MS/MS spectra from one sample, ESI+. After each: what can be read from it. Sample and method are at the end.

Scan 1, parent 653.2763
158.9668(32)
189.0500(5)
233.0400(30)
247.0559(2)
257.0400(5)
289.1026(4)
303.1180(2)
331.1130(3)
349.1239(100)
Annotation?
Ranked ion formulas (unconfirmed): C29H50O12PS+ (100% of fragment height). Top candidate: [M+H]+ of C29H49O12PS. Assuming C29H50O12PS+: peaks explained: 349.1239 C15H26O5PS+, 289.1026 C13H22O3PS+, 257.0400 C11H14O3PS+, 233.0400 C9H14O3PS+. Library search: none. Elutes at 525 s.

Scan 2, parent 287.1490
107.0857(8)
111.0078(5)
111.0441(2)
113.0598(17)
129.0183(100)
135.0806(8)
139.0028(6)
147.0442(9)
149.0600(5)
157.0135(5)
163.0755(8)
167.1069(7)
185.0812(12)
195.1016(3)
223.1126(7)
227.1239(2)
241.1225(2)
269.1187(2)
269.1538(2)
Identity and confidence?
Best ion formula, uncertain: C14H23O6+. Confidence 0.85. Elutes at 525 s.
Peak formulas, by exact mass: 185.0812 = C9H13O4+ | 167.1069 = C10H15O2+ | 157.0135 = C6H5O5+ | 149.0600 = C9H9O2+ | 147.0442 = C9H7O2+ | 135.0806 = C9H11O+ | 129.0183 = C5H5O4+ | 113.0598 = C6H9O2+ | 111.0078 = C5H3O3+ | 107.0857 = C8H11+

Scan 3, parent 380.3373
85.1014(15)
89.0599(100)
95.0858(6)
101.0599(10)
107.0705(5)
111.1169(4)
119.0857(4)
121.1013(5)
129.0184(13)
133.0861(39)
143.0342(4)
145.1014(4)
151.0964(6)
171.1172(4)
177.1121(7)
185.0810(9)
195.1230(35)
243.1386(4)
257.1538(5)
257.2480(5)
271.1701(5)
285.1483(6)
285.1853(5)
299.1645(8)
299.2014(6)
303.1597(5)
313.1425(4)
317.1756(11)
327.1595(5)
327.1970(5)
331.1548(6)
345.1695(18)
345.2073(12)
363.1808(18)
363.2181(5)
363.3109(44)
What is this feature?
[M+NH4]+ of C20H42O5; probably 3,6,9,12-Tetraoxatetracosan-1-ol, CCCCCCCCCCCCOCCOCCOCCOCCO or a near isomer. Confidence 0.86. Elutes at 526 s.
Ranked candidates for C20H42O5 [M+NH4]+: 36% 3,6,9,12-Tetraoxatetracosan-1-ol, CCCCCCCCCCCCOCCOCCOCCOCCO | 64% not listed
Peak formulas, by exact mass: 363.3109 = C20H43O5+ (loss of NH3) | 195.1230 = C8H19O5+ | 151.0964 = C6H15O4+ | 145.1014 = C11H13+ | 121.1013 = C9H13+ | 119.0857 = C9H11+ | 111.1169 = C8H15+ | 107.0705 = C4H11O3+ | 101.0599 = C5H9O2+ | 95.0858 = C7H11+ | 85.1014 = C6H13+

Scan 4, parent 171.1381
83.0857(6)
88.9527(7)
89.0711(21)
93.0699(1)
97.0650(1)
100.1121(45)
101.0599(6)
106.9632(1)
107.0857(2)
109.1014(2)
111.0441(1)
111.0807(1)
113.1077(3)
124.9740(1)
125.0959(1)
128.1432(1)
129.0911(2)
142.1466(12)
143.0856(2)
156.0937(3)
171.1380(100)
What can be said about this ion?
C10H19O2+; most likely C10H18O2 as [M+H]+. No structure assigned. Elutes at 529 s.

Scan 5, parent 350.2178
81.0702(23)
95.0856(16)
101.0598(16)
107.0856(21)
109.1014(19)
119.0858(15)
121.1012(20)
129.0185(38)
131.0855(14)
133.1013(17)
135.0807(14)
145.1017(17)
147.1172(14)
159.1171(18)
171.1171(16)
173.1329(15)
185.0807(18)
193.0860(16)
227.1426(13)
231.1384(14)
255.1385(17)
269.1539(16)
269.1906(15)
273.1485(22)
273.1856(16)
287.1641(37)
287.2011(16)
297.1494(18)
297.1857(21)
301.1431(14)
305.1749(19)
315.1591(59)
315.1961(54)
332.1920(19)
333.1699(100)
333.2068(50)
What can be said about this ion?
The ion is C16H32NO7+. A better scan would help confirm this. Elutes at 530 s.

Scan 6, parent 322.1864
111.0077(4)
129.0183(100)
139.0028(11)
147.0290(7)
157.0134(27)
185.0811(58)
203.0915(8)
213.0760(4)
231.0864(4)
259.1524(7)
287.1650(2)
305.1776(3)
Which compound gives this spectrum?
[M+NH4]+ of C14H24O7; a weak lead is 1,3-Dibutyl citrate, CCCCOC(=O)CC(O)(CC(=O)OCCCC)C(=O)O or something close to it. Confidence 0.51. Elutes at 530 s.
Ranked candidates for C14H24O7 [M+NH4]+: 28% 1,3-Dibutyl citrate, CCCCOC(=O)CC(O)(CC(=O)OCCCC)C(=O)O | 9% 5-butoxy-3-butoxycarbonyl-3-hydroxy-5-oxopentanoic acid, CCCCOC(=O)CC(O)(CC(=O)O)C(=O)OCCCC | 63% not listed
Peak formulas, by exact mass: 203.0915 = C9H15O5+ | 157.0134 = C6H5O5+ | 147.0290 = C5H7O5+ | 129.0183 = C5H5O4+ | 111.0077 = C5H3O3+

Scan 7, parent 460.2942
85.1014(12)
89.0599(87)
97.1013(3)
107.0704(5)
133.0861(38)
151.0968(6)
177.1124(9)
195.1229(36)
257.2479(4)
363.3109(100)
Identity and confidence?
[M+NH4]+ of C20H42O8S; probably CCCCCCCCCCCCOCCOCCOCCOCCOS(=O)(=O)O or a near isomer. Likely class: Organic sulfuric acids and derivatives. Confidence 0.75. Elutes at 535 s.
Ranked candidates for C20H42O8S [M+NH4]+: 75% CCCCCCCCCCCCOCCOCCOCCOCCOS(=O)(=O)O | 25% not listed
Peak formulas, by exact mass: 363.3109 = C20H43O5+ (loss of H3NO3S) | 257.2479 = C16H33O2+ | 195.1229 = C8H19O5+ | 177.1124 = C8H17O4+ | 151.0968 = C6H15O4+ | 133.0861 = C6H13O3+ | 107.0704 = C4H11O3+ | 89.0599 = C4H9O2+ | 85.1014 = C6H13+

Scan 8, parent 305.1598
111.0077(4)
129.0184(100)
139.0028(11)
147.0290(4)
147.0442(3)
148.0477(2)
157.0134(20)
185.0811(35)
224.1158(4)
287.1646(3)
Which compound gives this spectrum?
[M+H]+ of C14H24O7; a weak lead is 1,3-Dibutyl citrate, CCCCOC(=O)CC(O)(CC(=O)OCCCC)C(=O)O or something close to it. Confidence 0.51. Elutes at 535 s.
Peak formulas, by exact mass: 185.0811 = C9H13O4+ | 157.0134 = C6H5O5+ | 129.0184 = C5H5O4+

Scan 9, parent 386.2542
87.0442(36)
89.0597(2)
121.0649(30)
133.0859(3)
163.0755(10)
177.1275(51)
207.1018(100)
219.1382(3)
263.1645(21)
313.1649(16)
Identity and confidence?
[M+NH4]+ of C20H32O6, probably Cc1cc(CCC(=O)OCCOCCOCCO)cc(C(C)(C)C)c1O. Confidence 0.80. Elutes at 535 s.
Ranked candidates for C20H32O6 [M+NH4]+: 80% Cc1cc(CCC(=O)OCCOCCOCCO)cc(C(C)(C)C)c1O | 20% not listed
Peak formulas, by exact mass: 313.1649 = C16H25O6+ (*c1cc(CCC(=O)OCCOCCOCCO)cc(C)c1O) | 207.1018 = C12H15O3+ | 177.1275 = C12H17O+ (*Cc1cc(C)c(O)c(C(C)(C)C)c1) | 163.0755 = C10H11O2+ | 121.0649 = C8H9O+ | 87.0442 = C4H7O2+

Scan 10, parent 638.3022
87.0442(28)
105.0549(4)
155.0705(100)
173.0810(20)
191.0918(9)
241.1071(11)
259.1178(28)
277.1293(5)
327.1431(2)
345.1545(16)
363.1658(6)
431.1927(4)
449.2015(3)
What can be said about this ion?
[M+NH4]+ of C28H44O15, probably CC(O)CC(=O)OC(C)CC(=O)OC(C)CC(=O)OC(C)CC(=O)OC(C)CC(=O)OC(C)CC(=O)OC(C)CC(=O)O. Confidence 0.75. Elutes at 536 s.
Ranked candidates for C28H44O15 [M+NH4]+: 75% CC(O)CC(=O)OC(C)CC(=O)OC(C)CC(=O)OC(C)CC(=O)OC(C)CC(=O)OC(C)CC(=O)OC(C)CC(=O)O | 25% not listed
Peak formulas, by exact mass: 431.1927 = C20H31O10+ | 363.1658 = C16H27O9+ | 345.1545 = C16H25O8+ | 277.1293 = C12H21O7+ | 259.1178 = C12H19O6+ | 241.1071 = C12H17O5+ | 191.0918 = C8H15O5+ | 173.0810 = C8H13O4+ | 155.0705 = C8H11O3+ | 87.0442 = C4H7O2+

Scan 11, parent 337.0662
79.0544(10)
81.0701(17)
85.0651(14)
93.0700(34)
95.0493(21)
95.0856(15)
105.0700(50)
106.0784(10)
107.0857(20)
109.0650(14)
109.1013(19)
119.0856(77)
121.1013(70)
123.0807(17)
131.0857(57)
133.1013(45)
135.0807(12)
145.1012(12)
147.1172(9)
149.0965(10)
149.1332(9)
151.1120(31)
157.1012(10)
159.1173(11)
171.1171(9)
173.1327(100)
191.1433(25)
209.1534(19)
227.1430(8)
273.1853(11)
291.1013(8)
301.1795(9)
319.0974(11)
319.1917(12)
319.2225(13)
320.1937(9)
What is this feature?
Small ions: 135.0807 C9H11O+, 133.1013 C10H13+, 131.0857 C10H11+, 123.0807 C8H11O+, 121.1013 C9H13+, 119.0856 C9H11+, 109.1013 C8H13+, 109.0650 C7H9O+, 107.0857 C8H11+, 105.0700 C8H9+, 95.0856 C7H11+, 95.0493 C6H7O+, 93.0700 C7H9+, 85.0651 C5H9O+, 81.0701 C6H9+, 79.0544 C6H7+. Ranked ion formulas (unconfirmed): C14H18BrN4O+ (88% of fragment height). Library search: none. Elutes at 536 s.

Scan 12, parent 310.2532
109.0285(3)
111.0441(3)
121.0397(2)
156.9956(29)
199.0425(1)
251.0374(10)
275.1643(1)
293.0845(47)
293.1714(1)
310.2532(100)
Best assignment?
Small ions: 109.0285 C6H5O2+. Formula: undetermined. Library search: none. Elutes at 537 s.

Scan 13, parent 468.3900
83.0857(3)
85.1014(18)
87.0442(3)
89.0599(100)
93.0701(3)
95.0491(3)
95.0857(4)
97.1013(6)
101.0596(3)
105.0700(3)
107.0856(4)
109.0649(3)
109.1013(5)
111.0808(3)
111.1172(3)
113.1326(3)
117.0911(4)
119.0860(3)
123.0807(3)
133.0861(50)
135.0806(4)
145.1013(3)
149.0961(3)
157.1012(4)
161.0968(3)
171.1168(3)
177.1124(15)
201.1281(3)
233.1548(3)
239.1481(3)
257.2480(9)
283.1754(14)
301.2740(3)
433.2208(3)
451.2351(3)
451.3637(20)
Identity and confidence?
C24H54NO7+; most likely C24H50O7 as [M+NH4]+. No structure assigned. Confidence 0.79. Elutes at 537 s.
Ranked candidates for C24H50O7 [M+NH4]+: 38% Hexaethylene glycol monododecyl ether, CCCCCCCCCCCCOCCOCCOCCOCCOCCOCCO | 5% CCCCCCCCCCC(C)OCCOCCOCCOCCOCCOCCO (in silico) | 57% not listed
Peak formulas, by exact mass: 451.3637 = C24H51O7+ (loss of NH3) | 283.1754 = C12H27O7+ | 257.2480 = C16H33O2+ | 157.1012 = C12H13+ | 109.1013 = C8H13+ | 97.1013 = C7H13+ | 95.0857 = C7H11+ | 85.1014 = C6H13+

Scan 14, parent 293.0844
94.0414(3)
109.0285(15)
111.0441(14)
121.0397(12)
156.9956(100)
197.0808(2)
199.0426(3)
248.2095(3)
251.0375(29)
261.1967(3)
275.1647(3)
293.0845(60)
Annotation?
Tentatively 4-((4-Isopropoxyphenyl)sulfonyl)phenol, CC(C)Oc1ccc(S(=O)(=O)c2ccc(O)cc2)cc1 (C15H16O4S, [M+H]+). Confidence 0.53. Elutes at 538 s.
Ranked candidates for C15H16O4S [M+H]+: 53% 4-((4-Isopropoxyphenyl)sulfonyl)phenol, CC(C)Oc1ccc(S(=O)(=O)c2ccc(O)cc2)cc1 | 47% not listed
Peak formulas, by exact mass: 293.0845 = precursor | 251.0375 = C12H11O4S+ (loss of C3H6) | 156.9956 = C6H5O3S+ | 111.0441 = C6H7O2+ | 109.0285 = C6H5O2+

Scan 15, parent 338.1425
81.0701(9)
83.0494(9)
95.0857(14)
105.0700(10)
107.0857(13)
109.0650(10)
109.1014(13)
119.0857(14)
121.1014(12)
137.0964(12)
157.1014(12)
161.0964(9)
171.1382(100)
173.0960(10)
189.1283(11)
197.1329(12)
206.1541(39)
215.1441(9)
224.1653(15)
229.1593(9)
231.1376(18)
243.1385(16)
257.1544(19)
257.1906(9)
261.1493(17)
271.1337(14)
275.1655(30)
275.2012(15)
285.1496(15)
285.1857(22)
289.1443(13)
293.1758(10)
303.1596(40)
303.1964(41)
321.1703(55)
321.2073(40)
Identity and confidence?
Small ions: 173.0960 C12H13O+, 171.1382 C10H19O2+, 157.1014 C12H13+, 137.0964 C9H13O+, 121.1014 C9H13+, 119.0857 C9H11+, 109.1014 C8H13+, 109.0650 C7H9O+, 107.0857 C8H11+, 105.0700 C8H9+, 95.0857 C7H11+, 83.0494 C5H7O+, 81.0701 C6H9+. Formula: undetermined. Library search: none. Elutes at 540 s.

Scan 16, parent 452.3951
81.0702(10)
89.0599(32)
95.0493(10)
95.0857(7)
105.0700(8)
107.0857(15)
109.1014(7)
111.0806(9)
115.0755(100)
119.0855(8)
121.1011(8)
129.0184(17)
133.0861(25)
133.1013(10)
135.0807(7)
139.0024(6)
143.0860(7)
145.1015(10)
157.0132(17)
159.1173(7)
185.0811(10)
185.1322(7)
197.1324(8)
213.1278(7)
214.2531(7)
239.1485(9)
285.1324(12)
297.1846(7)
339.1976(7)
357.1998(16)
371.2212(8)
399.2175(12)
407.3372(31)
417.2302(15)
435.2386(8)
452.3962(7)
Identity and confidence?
Best ion formula, uncertain: C24H54NO6+. The call may need more than this one scan. Confidence 0.73. Elutes at 542 s.
Peak formulas, by exact mass: 452.3962 = precursor | 407.3372 = C22H47O6+ (loss of C2H7N) | 239.1485 = C10H23O6+ | 214.2531 = C14H32N+ | 185.1322 = C14H17+ | 159.1173 = C12H15+ | 145.1015 = C11H13+ | 143.0860 = C11H11+ | 135.0807 = C9H11O+ | 133.1013 = C10H13+ | 121.1011 = C9H13+ | 119.0855 = C9H11+ | 115.0755 = C6H11O2+ | 111.0806 = C7H11O+ | 109.1014 = C8H13+ | 107.0857 = C8H11+ | 105.0700 = C8H9+ | 95.0857 = C7H11+ | 95.0493 = C6H7O+ | 81.0702 = C6H9+

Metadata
Source given for the study: environmental samples
Instrument: Q Exactive
Study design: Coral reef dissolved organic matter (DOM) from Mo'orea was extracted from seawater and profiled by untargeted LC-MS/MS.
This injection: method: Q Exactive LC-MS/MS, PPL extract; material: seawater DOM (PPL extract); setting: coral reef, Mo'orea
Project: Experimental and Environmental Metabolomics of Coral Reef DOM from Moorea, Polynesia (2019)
